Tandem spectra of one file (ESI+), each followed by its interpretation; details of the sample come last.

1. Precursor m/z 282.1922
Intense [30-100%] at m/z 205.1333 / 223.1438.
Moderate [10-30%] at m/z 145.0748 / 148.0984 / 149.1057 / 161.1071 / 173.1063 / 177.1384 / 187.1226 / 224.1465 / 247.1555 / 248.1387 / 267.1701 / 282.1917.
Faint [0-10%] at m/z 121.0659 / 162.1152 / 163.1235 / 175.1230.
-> Tentative composition C13H24N5O2+. Estimated probability 0.65. Retention 49 s.
Assigned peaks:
- 145.0748 = C9H9N2+
- 148.0984 = C9H12N2+•
- 161.1071 = C10H13N2+
- 173.1063 = C11H13N2+
- 175.1230 = C11H15N2+
- 177.1384 = C11H17N2+
- 187.1226 = C12H15N2+
- 205.1333 = C12H17N2O+
- 223.1438 = C12H19N2O2+
- 247.1555 = C13H19N4O+
- 282.1917 = precursor

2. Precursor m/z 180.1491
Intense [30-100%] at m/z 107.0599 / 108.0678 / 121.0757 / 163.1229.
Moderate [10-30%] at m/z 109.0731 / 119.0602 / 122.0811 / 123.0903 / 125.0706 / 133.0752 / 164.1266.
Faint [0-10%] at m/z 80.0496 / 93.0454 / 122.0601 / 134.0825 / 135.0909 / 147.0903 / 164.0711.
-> Likely formula C10H17N3 ([M+H]+, ion C10H18N3+). Estimated probability 0.86. Retention 51 s.
Assigned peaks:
- 80.0496 = C5H6N+
- 107.0599 = C6H7N2+
- 108.0678 = C6H8N2+•
- 121.0757 = C7H9N2+
- 123.0903 = C7H11N2+
- 135.0909 = C8H11N2+
- 163.1229 = C10H15N2+

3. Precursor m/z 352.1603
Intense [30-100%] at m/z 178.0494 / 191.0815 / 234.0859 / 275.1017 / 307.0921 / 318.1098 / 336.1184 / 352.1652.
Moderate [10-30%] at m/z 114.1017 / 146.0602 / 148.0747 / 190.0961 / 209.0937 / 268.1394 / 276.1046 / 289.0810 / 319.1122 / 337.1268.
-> By mass alone: 114.1017 C5H12N3+. No formula scored well. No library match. Retention 74 s.

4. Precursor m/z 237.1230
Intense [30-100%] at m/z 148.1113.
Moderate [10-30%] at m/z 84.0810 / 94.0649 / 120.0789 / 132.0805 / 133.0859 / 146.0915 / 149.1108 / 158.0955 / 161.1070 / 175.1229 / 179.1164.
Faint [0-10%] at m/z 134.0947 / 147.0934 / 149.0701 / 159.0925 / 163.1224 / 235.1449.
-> Likely formula C12H16N2O3 ([M+H]+, ion C12H17N2O3+). Estimated probability 0.80. Retention 44 s.
Assigned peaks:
- 84.0810 = C5H10N+
- 94.0649 = C6H8N+
- 132.0805 = C9H10N+
- 148.1113 = C10H14N+
- 149.0701 = C8H9N2O+
- 158.0955 = C11H12N+
- 161.1070 = C10H13N2+
- 163.1224 = C10H15N2+
- 175.1229 = C11H15N2+
- 179.1164 = C10H15N2O+

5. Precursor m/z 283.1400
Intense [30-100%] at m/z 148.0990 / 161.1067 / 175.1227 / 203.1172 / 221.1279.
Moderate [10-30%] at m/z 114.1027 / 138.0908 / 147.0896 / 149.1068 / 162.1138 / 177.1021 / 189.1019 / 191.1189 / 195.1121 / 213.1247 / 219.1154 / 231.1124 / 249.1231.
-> By mass alone: 161.1067 C10H13N2+, 149.1068 C9H13N2+. Tentative formulas, best first: C12H19N4O4+ (score 0.20, explains 67%). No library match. Retention 89 s.

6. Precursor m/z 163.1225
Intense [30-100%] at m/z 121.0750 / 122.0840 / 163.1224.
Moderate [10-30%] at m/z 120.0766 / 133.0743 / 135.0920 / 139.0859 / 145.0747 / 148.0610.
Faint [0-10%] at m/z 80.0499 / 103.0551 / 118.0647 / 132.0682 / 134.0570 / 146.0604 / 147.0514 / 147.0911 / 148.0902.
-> Likely formula C10H14N2 ([M+H]+, ion C10H15N2+). A better scan would help confirm this. Estimated probability 0.89. Retention 47 s.
Assigned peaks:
- 80.0499 = C5H6N+
- 118.0647 = C8H8N+
- 121.0750 = C7H9N2+
- 122.0840 = C7H10N2+•
- 135.0920 = C8H11N2+
- 147.0911 = C9H11N2+
- 163.1224 = precursor

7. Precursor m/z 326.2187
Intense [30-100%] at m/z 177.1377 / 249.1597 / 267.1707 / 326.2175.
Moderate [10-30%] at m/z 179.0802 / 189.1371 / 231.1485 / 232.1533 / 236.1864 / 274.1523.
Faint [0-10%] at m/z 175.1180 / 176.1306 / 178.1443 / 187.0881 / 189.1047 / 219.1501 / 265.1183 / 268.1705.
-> No formula scored well. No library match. Retention 110 s.

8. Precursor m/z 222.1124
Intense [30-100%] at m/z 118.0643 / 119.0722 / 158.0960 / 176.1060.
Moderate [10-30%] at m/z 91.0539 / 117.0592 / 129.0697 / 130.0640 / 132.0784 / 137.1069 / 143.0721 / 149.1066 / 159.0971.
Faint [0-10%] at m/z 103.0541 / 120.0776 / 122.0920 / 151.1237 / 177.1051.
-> [M+H]+ of C12H15NO3; best candidate, uncertain: 2-(2-oxopropylamino)-3-phenylpropanoic acid, CC(=O)CNC(Cc1ccccc1)C(=O)O. Class: Carboxylic acids and derivatives. Estimated probability 0.60. Retention 43 s.
Possible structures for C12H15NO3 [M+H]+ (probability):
- 0.60 2-(2-oxopropylamino)-3-phenylpropanoic acid, CC(=O)CNC(Cc1ccccc1)C(=O)O
- 0.40 none of these
Assigned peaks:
- 91.0539 = C7H7+
- 103.0541 = C8H7+
- 118.0643 = C8H8N+
- 119.0722 = C8H9N+•
- 129.0697 = C10H9+
- 130.0640 = C9H8N+
- 143.0721 = C10H9N+•
- 158.0960 = C11H12N+
- 176.1060 = C11H14NO+

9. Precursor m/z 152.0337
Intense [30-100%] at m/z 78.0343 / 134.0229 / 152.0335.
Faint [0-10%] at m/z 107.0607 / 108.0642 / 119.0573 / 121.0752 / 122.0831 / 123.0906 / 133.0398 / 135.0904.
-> Tentative composition C7H6NO3+. Estimated probability 0.65. Retention 65 s.
Possible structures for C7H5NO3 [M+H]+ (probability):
- 0.18 2-oxoazepine-3-carboxylic acid, O=C(O)c1ccccnc1=O
- 0.04 2-Nitrosobenzoic acid, O=Nc1ccccc1C(=O)O
- 0.78 none of these
Assigned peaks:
- 78.0343 = C5H4N+
- 134.0229 = C7H4NO2+
- 152.0335 = precursor

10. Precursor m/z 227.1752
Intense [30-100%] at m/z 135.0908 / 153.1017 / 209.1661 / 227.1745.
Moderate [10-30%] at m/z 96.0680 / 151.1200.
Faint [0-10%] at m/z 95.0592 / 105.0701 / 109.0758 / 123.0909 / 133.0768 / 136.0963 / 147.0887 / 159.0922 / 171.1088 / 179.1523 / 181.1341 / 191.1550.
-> Tentative composition C12H23N2O2+. This spectrum alone may not be enough to confirm it. Retention 67 s.

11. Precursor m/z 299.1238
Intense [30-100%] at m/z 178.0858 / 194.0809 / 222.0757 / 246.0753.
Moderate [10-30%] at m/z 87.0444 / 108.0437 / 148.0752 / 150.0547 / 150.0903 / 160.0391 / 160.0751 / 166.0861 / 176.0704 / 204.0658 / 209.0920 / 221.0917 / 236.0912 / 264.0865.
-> Tentative composition C13H19N2O6+. Estimated probability 0.81. Retention 49 s.
Assigned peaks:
- 87.0444 = C4H7O2+
- 108.0437 = C6H6NO+
- 148.0752 = C9H10NO+
- 150.0547 = C8H8NO2+
- 150.0903 = C9H12NO+
- 160.0391 = C9H6NO2+
- 160.0751 = C10H10NO+
- 166.0861 = C9H12NO2+
- 176.0704 = C10H10NO2+
- 178.0858 = C10H12NO2+
- 194.0809 = C10H12NO3+
- 204.0658 = C11H10NO3+
- 209.0920 = C10H13N2O3+
- 221.0917 = C11H13N2O3+
- 222.0757 = C11H12NO4+
- 236.0912 = C12H14NO4+
- 246.0753 = C13H12NO4+
- 264.0865 = C13H14NO5+

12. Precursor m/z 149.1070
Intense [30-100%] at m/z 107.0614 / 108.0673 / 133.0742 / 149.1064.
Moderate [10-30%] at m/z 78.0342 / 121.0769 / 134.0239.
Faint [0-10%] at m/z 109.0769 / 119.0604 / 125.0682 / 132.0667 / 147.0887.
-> Tentative composition C9H13N2+. May be an in-source fragment. Retention 64 s.

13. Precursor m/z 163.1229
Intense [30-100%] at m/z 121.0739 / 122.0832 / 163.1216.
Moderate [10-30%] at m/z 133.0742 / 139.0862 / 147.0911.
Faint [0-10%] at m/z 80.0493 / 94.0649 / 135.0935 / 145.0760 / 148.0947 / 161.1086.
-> Ion formula C10H15N2+; adduct and structure open. May be an in-source fragment. Retention 111 s.

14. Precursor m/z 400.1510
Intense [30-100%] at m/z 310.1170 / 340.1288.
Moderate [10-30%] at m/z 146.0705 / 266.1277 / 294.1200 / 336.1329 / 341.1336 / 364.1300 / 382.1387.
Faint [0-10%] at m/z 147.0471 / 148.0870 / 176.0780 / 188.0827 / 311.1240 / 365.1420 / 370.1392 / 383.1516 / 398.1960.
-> Likely formula C20H21N3O6 ([M+H]+, ion C20H22N3O6+). Estimated probability 0.86. Retention 91 s.
Assigned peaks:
- 146.0705 = C8H8N3+
- 148.0870 = C8H10N3+
- 266.1277 = C16H16N3O+
- 294.1200 = C14H18N2O5+•
- 310.1170 = C17H16N3O3+
- 311.1240 = C14H19N2O6+
- 336.1329 = C19H18N3O3+
- 340.1288 = C18H18N3O4+
- 370.1392 = C19H20N3O5+
- 382.1387 = C20H20N3O5+

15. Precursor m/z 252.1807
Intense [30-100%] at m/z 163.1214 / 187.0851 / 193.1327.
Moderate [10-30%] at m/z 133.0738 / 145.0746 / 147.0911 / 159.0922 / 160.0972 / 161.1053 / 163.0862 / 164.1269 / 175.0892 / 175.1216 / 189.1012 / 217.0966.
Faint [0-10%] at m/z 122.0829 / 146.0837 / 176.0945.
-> Likely formula C12H21N5O ([M+H]+, ion C12H22N5O+). A better scan would help confirm this. Estimated probability 0.85. Retention 66 s.
Assigned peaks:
- 145.0746 = C9H9N2+
- 147.0911 = C9H11N2+
- 163.0862 = C9H11N2O+
- 163.1214 = C10H15N2+
- 175.1216 = C11H15N2+
- 193.1327 = C11H17N2O+

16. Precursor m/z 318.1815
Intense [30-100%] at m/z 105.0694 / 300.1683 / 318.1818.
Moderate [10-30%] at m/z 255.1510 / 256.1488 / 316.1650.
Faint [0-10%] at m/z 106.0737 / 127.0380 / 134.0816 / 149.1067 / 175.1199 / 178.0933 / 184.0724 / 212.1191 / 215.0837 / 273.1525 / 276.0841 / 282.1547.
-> Likely formula C17H23N3O3 ([M+H]+, ion C17H24N3O3+). Estimated probability 0.76. Retention 102 s.
Assigned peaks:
- 105.0694 = C8H9+
- 127.0380 = C6H7O3+
- 134.0816 = C5H12NO3+
- 149.1067 = C9H13N2+
- 300.1683 = C17H22N3O2+
- 318.1818 = precursor

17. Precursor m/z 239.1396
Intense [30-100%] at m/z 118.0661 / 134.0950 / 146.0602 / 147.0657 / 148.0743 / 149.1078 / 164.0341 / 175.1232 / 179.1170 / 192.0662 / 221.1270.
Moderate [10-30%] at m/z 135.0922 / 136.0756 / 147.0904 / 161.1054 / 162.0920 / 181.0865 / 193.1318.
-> Tentative composition C12H19N2O3+. Estimated probability 0.63. Retention 52 s.
Assigned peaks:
- 134.0950 = C9H12N+
- 136.0756 = C8H10NO+
- 146.0602 = C9H8NO+
- 147.0904 = C9H11N2+
- 148.0743 = C9H10NO+
- 175.1232 = C11H15N2+
- 179.1170 = C10H15N2O+
- 193.1318 = C11H17N2O+
- 221.1270 = C12H17N2O2+

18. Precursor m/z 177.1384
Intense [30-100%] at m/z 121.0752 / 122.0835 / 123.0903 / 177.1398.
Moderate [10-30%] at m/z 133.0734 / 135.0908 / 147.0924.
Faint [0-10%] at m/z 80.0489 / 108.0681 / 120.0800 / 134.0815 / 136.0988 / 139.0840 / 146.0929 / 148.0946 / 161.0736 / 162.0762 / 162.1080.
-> Likely formula C11H16N2 ([M+H]+, ion C11H17N2+). Estimated probability 0.83. Retention 86 s.
Assigned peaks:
- 80.0489 = C5H6N+
- 120.0800 = C8H10N+
- 121.0752 = C7H9N2+
- 122.0835 = C7H10N2+•
- 123.0903 = C7H11N2+
- 135.0908 = C8H11N2+
- 177.1398 = precursor

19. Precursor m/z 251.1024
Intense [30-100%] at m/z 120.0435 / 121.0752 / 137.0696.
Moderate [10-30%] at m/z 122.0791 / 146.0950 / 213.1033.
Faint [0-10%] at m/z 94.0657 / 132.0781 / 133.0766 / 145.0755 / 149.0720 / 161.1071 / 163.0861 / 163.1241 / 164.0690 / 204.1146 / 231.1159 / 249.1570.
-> Likely formula C12H14N2O4 ([M+H]+, ion C12H15N2O4+). Estimated probability 0.82. Retention 87 s.
Assigned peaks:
- 94.0657 = C6H8N+
- 120.0435 = C7H6NO+
- 121.0752 = C7H9N2+
- 137.0696 = C7H9N2O+
- 145.0755 = C9H9N2+
- 146.0950 = C10H12N+
- 161.1071 = C10H13N2+
- 163.0861 = C9H11N2O+

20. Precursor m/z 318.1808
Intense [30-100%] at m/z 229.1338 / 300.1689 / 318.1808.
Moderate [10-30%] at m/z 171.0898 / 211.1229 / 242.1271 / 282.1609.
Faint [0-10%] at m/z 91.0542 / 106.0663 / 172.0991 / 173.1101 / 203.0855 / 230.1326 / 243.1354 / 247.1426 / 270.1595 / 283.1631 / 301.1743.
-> Likely formula C17H23N3O3 ([M+H]+, ion C17H24N3O3+). Estimated probability 0.85. Retention 68 s.
Assigned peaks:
- 91.0542 = C7H7+
- 172.0991 = C11H12N2+•
- 203.0855 = C16H11+
- 211.1229 = C14H15N2+
- 229.1338 = C14H17N2O+
- 242.1271 = C14H16N3O+
- 243.1354 = C14H17N3O+•
- 247.1426 = C14H19N2O2+
- 270.1595 = C16H20N3O+
- 300.1689 = C17H22N3O2+

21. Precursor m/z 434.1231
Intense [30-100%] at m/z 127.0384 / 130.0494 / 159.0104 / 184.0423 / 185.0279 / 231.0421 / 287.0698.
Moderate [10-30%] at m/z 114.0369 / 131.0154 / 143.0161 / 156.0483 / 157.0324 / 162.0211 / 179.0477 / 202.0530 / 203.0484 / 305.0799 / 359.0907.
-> Likely formula C16H23N3O9S ([M+H]+, ion C16H24N3O9S+). Class: Carboxylic acids and derivatives. Estimated probability 0.76. Retention 43 s.
Assigned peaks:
- 114.0369 = C5H8NS+
- 127.0384 = C6H7O3+
- 130.0494 = C5H8NO3+
- 131.0154 = C5H7O2S+
- 143.0161 = C6H7O2S+
- 159.0104 = C6H7O3S+
- 162.0211 = C5H8NO3S+
- 184.0423 = C8H10NO2S+
- 185.0279 = C4H9O8+
- 202.0530 = C8H12NO3S+
- 231.0421 = C8H11N2O4S+
- 287.0698 = C11H15N2O5S+
- 305.0799 = C11H17N2O6S+
- 359.0907 = C14H19N2O7S+

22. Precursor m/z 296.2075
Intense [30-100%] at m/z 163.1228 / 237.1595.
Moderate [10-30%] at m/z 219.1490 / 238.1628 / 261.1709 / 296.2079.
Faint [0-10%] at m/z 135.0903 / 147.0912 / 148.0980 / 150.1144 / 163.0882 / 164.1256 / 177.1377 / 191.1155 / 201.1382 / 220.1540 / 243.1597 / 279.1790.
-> Tentative formulas, best first: C14H26N5O2+ (score 0.72, explains 79%). If right, neutral C14H25N5O2, [M+H]+. Assuming C14H26N5O2+: fragments: 279.1790 C14H23N4O2+, 261.1709 C14H21N4O+, 243.1597 C14H19N4+, 237.1595 C13H21N2O2+, 219.1490 C13H19N2O+, 201.1382 C13H17N2+, 177.1377 C11H17N2+, 163.1228 C10H15N2+, 147.0912 C9H11N2+, 135.0903 C8H11N2+. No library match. Retention 80 s.

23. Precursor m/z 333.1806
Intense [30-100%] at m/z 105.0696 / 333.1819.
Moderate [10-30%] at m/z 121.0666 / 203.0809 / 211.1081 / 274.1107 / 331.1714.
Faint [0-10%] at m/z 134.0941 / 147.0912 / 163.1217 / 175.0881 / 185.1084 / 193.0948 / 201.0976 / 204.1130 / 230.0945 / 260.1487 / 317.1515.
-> Tentative composition C18H25N2O4+. Estimated probability 0.70. Retention 79 s.
Assigned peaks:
- 105.0696 = C8H9+
- 147.0912 = C9H11N2+
- 163.1217 = C10H15N2+
- 203.0809 = C11H11N2O2+
- 211.1081 = C10H15N2O3+
- 230.0945 = C17H12N+
- 333.1819 = precursor

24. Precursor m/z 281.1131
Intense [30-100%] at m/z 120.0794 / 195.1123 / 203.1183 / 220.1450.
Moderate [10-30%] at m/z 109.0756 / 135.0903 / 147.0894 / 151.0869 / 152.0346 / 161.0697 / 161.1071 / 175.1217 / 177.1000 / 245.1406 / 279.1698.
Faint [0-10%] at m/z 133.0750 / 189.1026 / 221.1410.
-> Likely formula C13H16N2O5 ([M+H]+, ion C13H17N2O5+). Estimated probability 0.80. Retention 65 s.
Possible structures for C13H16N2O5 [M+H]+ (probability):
- 0.14 H-phe-asp-oh, NC(Cc1ccccc1)C(=O)NC(CC(=O)O)C(=O)O
- 0.07 Asp-Phe, NC(CC(=O)O)C(=O)NC(Cc1ccccc1)C(=O)O
- 0.79 none of these
Assigned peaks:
- 109.0756 = C6H9N2+
- 120.0794 = C8H10N+
- 133.0750 = C8H9N2+
- 135.0903 = C8H11N2+
- 151.0869 = C8H11N2O+
- 152.0346 = C7H6NO3+
- 161.0697 = C9H9N2O+
- 161.1071 = C10H13N2+
- 175.1217 = C11H15N2+
- 189.1026 = C11H13N2O+
- 195.1123 = C10H15N2O2+

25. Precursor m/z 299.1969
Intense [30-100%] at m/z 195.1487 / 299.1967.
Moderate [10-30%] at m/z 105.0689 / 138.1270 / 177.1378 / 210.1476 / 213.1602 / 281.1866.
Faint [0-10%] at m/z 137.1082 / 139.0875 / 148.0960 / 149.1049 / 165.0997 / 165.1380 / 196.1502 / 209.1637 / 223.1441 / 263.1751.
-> Tentative composition C15H27N2O4+. Estimated probability 0.78. Retention 69 s.
Assigned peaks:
- 105.0689 = C8H9+
- 138.1270 = C9H16N+
- 148.0960 = C6H14NO3+
- 165.1380 = C10H17N2+
- 177.1378 = C11H17N2+
- 195.1487 = C11H19N2O+
- 209.1637 = C12H21N2O+
- 210.1476 = C12H20NO2+
- 223.1441 = C12H19N2O2+
- 263.1751 = C15H23N2O2+
- 299.1967 = precursor

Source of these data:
Source: Solanum tuberosum
MS platform: maXis
Preparation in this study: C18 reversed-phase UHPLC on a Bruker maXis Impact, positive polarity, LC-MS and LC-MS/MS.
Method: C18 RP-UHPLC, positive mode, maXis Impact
Study: Food potato 2018
